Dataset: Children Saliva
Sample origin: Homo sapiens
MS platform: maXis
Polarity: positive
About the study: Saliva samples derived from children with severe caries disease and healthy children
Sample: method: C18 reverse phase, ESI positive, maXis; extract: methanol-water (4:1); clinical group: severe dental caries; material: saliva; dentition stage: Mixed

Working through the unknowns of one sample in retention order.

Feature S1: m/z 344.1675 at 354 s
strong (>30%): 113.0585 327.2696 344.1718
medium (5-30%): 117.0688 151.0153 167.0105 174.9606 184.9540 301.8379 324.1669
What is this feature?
No confident match or formula.

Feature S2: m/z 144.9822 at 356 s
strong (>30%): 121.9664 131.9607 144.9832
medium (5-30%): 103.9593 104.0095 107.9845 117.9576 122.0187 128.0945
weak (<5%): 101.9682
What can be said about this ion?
Probably not a sample metabolite as such: iron adduct ion, FeC3H7NO2+. A better scan would help confirm this.

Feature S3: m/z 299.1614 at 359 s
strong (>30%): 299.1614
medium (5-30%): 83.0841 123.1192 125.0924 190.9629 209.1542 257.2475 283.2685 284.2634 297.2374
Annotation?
Ion formula probably C17H24NaO3+. Another ion of the same compound would help confirm this. Some main peaks are unassigned, so the spectrum may be mixed.
